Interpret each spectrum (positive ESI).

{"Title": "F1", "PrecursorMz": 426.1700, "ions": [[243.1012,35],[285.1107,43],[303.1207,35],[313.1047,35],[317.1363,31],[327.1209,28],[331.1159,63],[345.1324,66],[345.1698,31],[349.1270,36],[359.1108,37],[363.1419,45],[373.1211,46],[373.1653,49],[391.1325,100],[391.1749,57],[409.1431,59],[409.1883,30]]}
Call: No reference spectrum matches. No confident formula. Precursor loses NH3 to 409.1431, H2O + NH3 to 391.1325. RT 5.2 min.

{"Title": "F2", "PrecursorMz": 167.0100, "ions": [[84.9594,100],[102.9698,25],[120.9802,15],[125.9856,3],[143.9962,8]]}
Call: Reads as calcium adduct ion (CaC3H8N2O2Na+). Estimated probability 0.86. RT 5.1 min.

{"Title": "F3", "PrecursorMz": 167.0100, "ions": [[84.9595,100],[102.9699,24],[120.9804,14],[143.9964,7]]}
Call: Reads as calcium adduct ion (CaC3H8N2O2Na+). Estimated probability 0.86. RT 4.9 min.

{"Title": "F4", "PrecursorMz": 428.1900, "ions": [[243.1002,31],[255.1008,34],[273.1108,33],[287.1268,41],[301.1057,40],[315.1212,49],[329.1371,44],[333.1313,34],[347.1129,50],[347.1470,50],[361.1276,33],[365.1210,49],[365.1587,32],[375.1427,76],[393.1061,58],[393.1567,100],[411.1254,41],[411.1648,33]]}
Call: Ion C20H30NO9+, likely [M+NH4]+ of C20H26O9; structure open. Estimated probability 0.91. RT 4.7 min.
Peak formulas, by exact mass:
- m/z 375.1427 C20H23O7+ loss of 2 H2O + NH3
- m/z 365.1587 C19H25O7+ loss of CH5NO2
- m/z 365.1210 C18H21O8+ loss of C2H9NO
- m/z 361.1276 C19H21O7+ loss of CH9NO2
- m/z 347.1470 C19H23O6+ loss of CH7NO3
- m/z 333.1313 C18H21O6+ loss of C2H9NO3
- m/z 329.1371 C19H21O5+ loss of CH9NO4
- m/z 315.1212 C18H19O5+ loss of C2H11NO4
- m/z 301.1057 C17H17O5+ loss of C3H13NO4
- m/z 287.1268 C17H19O4+ loss of C3H11NO5

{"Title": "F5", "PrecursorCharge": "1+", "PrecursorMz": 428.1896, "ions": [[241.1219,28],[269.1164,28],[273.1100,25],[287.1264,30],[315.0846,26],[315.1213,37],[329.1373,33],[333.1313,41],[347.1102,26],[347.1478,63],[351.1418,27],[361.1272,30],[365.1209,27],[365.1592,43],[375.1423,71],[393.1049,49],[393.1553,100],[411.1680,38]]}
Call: Ion C20H30NO9+, likely [M+NH4]+ of C20H26O9; structure open. Estimated probability 0.97. RT 5.2 min.
Peak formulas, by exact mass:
- m/z 375.1423 C20H23O7+ loss of 2 H2O + NH3
- m/z 365.1209 C18H21O8+ loss of C2H9NO
- m/z 361.1272 C19H21O7+ loss of CH9NO2
- m/z 351.1418 C18H23O7+ loss of C2H7NO2
- m/z 347.1478 C19H23O6+ loss of CH7NO3
- m/z 347.1102 C18H19O7+ loss of C2H11NO2
- m/z 333.1313 C18H21O6+ loss of C2H9NO3
- m/z 329.1373 C19H21O5+ loss of CH9NO4
- m/z 315.1213 C18H19O5+ loss of C2H11NO4
- m/z 315.0846 C17H15O6+ loss of C3H15NO3
- m/z 287.1264 C17H19O4+ loss of C3H11NO5
- m/z 269.1164 C17H17O3+ loss of C3H13NO6

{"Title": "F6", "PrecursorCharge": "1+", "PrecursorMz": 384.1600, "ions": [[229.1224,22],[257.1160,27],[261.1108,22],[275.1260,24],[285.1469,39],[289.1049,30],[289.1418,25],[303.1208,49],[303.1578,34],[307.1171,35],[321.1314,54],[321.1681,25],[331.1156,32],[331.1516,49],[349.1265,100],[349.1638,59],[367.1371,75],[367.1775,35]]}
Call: Reads as calcium adduct ion (CaC13H32N2O6S+). Estimated probability 0.72. RT 5.1 min.

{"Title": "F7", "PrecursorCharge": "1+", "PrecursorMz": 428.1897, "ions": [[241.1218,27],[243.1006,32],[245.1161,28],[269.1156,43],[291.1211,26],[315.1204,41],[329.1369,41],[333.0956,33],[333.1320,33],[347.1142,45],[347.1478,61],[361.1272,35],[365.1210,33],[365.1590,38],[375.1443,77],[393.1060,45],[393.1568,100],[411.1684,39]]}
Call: Ion C20H30NO9+, likely [M+NH4]+ of C20H26O9; structure open. Estimated probability 0.95. RT 4.8 min.
Peak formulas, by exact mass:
- m/z 365.1590 C19H25O7+ loss of CH5NO2
- m/z 365.1210 C18H21O8+ loss of C2H9NO
- m/z 361.1272 C19H21O7+ loss of CH9NO2
- m/z 347.1478 C19H23O6+ loss of CH7NO3
- m/z 333.1320 C18H21O6+ loss of C2H9NO3
- m/z 333.0956 C17H17O7+ loss of C3H13NO2
- m/z 329.1369 C19H21O5+ loss of CH9NO4
- m/z 315.1204 C18H19O5+ loss of C2H11NO4
- m/z 291.1211 C16H19O5+ loss of C4H11NO4
- m/z 269.1156 C17H17O3+ loss of C3H13NO6
- m/z 245.1161 C15H17O3+ loss of C5H13NO6

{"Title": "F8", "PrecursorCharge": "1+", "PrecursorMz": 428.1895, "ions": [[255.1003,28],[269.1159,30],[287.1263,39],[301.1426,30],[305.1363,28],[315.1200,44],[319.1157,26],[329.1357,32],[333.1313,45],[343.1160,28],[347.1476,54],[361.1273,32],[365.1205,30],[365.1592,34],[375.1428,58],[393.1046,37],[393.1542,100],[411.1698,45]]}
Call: Ion C20H30NO9+, likely [M+NH4]+ of C20H26O9; structure open. Estimated probability 0.95. RT 5.1 min.
Peak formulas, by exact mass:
- m/z 375.1428 C20H23O7+ loss of 2 H2O + NH3
- m/z 365.1205 C18H21O8+ loss of C2H9NO
- m/z 361.1273 C19H21O7+ loss of CH9NO2
- m/z 347.1476 C19H23O6+ loss of CH7NO3
- m/z 343.1160 C19H19O6+ loss of CH11NO3
- m/z 333.1313 C18H21O6+ loss of C2H9NO3
- m/z 319.1157 C17H19O6+ loss of C3H11NO3
- m/z 305.1363 C17H21O5+ loss of C3H9NO4
- m/z 301.1426 C18H21O4+ loss of C2H9NO5
- m/z 287.1263 C17H19O4+ loss of C3H11NO5
- m/z 269.1159 C17H17O3+ loss of C3H13NO6

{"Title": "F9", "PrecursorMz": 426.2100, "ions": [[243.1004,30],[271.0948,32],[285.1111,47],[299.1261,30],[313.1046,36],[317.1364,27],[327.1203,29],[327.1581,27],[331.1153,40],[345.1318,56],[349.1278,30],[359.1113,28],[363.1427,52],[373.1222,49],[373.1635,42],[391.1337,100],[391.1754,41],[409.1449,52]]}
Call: Ion C21H32NO8+, likely [M+NH4]+ of C21H28O8; structure open. RT 5.2 min.

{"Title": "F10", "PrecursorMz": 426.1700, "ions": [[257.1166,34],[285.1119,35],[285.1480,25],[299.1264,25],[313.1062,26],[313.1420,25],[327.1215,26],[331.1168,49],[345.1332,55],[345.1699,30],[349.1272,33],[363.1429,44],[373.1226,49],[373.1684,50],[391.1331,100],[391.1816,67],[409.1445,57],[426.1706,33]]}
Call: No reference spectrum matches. No confident formula. Precursor loses NH3 to 409.1445, H2O + NH3 to 391.1331. RT 5.1 min.

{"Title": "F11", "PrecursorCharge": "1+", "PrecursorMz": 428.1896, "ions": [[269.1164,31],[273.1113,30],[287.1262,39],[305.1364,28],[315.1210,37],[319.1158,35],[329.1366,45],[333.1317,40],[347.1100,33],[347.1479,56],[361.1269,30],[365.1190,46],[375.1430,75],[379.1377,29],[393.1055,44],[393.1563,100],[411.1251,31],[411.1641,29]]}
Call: Ion C20H30NO9+, likely [M+NH4]+ of C20H26O9; structure open. Estimated probability 0.93. RT 4.9 min.
Peak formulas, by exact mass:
- m/z 411.1641 C20H27O9+ loss of NH3
- m/z 379.1377 C19H23O8+ loss of CH7NO
- m/z 375.1430 C20H23O7+ loss of 2 H2O + NH3
- m/z 361.1269 C19H21O7+ loss of CH9NO2
- m/z 347.1479 C19H23O6+ loss of CH7NO3
- m/z 347.1100 C18H19O7+ loss of C2H11NO2
- m/z 333.1317 C18H21O6+ loss of C2H9NO3
- m/z 329.1366 C19H21O5+ loss of CH9NO4
- m/z 319.1158 C17H19O6+ loss of C3H11NO3
- m/z 315.1210 C18H19O5+ loss of C2H11NO4
- m/z 305.1364 C17H21O5+ loss of C3H9NO4
- m/z 287.1262 C17H19O4+ loss of C3H11NO5
- m/z 269.1164 C17H17O3+ loss of C3H13NO6

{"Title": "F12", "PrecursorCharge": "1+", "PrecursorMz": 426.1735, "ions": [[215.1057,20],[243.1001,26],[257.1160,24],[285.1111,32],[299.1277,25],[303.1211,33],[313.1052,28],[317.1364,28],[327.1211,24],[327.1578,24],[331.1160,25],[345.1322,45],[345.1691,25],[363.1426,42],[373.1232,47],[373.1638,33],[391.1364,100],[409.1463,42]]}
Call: Best ion formula, uncertain: C20H28NO9+. This ion alone may not settle the call. Estimated probability 0.88. RT 4.7 min.
Peak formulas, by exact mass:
- m/z 409.1463 C20H25O9+ loss of NH3
- m/z 391.1364 C20H23O8+ loss of H2O + NH3
- m/z 363.1426 C19H23O7+ loss of CH5NO2
- m/z 345.1322 C19H21O6+ loss of CH7NO3
- m/z 331.1160 C18H19O6+ loss of C2H9NO3
- m/z 327.1211 C19H19O5+ loss of CH9NO4
- m/z 317.1364 C18H21O5+ loss of C2H7NO4
- m/z 313.1052 C18H17O5+ loss of C2H11NO4
- m/z 303.1211 C17H19O5+ loss of C3H9NO4
- m/z 285.1111 C17H17O4+ loss of C3H11NO5
- m/z 257.1160 C16H17O3+ loss of C4H11NO6
- m/z 243.1001 C15H15O3+ loss of C5H13NO6
- m/z 215.1057 C14H15O2+

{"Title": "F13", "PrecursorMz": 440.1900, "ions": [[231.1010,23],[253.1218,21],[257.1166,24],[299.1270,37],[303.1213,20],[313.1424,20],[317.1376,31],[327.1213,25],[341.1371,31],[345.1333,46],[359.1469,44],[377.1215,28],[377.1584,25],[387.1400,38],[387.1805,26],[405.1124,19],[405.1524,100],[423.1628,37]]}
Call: Ion C21H30NO9+, likely [M+NH4]+ of C21H26O9; structure open. Estimated probability 0.85. RT 5.2 min.
Peak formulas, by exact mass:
- m/z 423.1628 C21H27O9+ loss of NH3
- m/z 405.1524 C21H25O8+ loss of H2O + NH3
- m/z 377.1584 C20H25O7+ loss of CH5NO2
- m/z 377.1215 C19H21O8+ loss of C2H9NO
- m/z 359.1469 C20H23O6+ loss of CH7NO3
- m/z 341.1371 C20H21O5+ loss of CH9NO4
- m/z 327.1213 C19H19O5+ loss of C2H11NO4
- m/z 317.1376 C18H21O5+ loss of C3H9NO4
- m/z 313.1424 C19H21O4+ loss of C2H9NO5
- m/z 303.1213 C17H19O5+ loss of C4H11NO4
- m/z 299.1270 C18H19O4+ loss of C3H11NO5
- m/z 257.1166 C16H17O3+ loss of C5H13NO6
- m/z 231.1010 C14H15O3+

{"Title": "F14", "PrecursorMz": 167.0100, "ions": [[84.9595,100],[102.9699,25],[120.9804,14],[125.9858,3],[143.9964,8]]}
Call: Reads as calcium adduct ion (CaC3H8N2O2Na+). Estimated probability 0.86. RT 4.8 min.

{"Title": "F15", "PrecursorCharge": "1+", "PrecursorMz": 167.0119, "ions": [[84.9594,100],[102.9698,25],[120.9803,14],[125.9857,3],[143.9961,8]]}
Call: Likely inorganic or metal-containing ion. Estimated probability 0.80. RT 5.2 min.

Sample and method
Source given for the study: environmental samples
MS platform: Q Exactive
Study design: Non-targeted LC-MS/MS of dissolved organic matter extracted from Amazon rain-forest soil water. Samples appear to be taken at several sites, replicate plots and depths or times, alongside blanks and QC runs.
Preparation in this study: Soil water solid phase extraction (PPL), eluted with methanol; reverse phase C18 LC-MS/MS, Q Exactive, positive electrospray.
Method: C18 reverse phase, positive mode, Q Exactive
Material: soil dissolved organic matter
Setting: Amazon rain-forest soil
Extract: solid phase extraction (PPL), methanol
Project: Soil DOM
Accession: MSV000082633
